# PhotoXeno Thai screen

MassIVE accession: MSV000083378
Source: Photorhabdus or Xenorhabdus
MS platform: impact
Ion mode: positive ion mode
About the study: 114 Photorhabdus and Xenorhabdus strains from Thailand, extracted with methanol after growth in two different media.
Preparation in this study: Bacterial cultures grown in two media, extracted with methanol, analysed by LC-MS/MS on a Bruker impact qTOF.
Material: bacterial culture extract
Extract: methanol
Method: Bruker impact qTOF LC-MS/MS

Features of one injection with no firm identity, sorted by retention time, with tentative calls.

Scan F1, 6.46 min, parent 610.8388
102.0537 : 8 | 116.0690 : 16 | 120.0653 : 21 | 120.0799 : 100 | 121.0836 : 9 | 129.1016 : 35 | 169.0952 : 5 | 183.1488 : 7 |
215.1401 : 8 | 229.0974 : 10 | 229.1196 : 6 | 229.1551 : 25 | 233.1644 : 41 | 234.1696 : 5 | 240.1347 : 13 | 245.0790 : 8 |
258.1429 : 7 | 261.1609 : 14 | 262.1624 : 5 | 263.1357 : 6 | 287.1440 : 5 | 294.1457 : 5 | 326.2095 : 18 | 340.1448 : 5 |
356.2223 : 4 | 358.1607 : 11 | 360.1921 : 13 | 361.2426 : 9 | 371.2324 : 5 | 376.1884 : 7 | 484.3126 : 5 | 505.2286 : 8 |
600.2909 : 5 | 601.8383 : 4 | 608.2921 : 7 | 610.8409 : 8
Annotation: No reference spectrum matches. No formula scored well. Small ions: 116.0690 C5H10NO2+, 102.0537 C4H8NO2+.

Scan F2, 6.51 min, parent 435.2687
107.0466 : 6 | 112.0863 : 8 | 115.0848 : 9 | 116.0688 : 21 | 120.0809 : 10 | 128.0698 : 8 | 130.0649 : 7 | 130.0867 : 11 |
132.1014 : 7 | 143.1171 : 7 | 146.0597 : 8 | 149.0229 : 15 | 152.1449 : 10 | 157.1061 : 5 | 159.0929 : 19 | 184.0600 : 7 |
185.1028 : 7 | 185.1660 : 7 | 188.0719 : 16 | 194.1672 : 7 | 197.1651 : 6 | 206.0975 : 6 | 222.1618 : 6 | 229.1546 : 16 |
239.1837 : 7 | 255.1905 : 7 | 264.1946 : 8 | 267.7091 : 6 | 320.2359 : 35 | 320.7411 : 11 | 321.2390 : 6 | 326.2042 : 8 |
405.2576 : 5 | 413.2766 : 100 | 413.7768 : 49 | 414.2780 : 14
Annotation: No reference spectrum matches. No formula scored well. Small ions: 116.0688 C5H10NO2+, 115.0848 C5H11N2O+.

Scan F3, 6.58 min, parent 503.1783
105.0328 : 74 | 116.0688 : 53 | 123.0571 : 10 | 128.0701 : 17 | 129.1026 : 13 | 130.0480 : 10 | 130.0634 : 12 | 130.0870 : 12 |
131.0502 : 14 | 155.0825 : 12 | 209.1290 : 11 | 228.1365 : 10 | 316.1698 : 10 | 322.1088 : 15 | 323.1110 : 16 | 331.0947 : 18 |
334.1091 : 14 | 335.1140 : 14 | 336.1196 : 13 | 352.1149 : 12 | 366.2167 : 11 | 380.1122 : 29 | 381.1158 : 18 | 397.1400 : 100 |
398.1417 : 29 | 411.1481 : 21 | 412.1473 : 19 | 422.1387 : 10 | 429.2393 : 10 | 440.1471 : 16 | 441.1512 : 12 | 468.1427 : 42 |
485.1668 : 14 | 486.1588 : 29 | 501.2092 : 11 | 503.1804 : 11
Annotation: Tentative composition C28H27N2O7+. This scan alone may not settle the call.
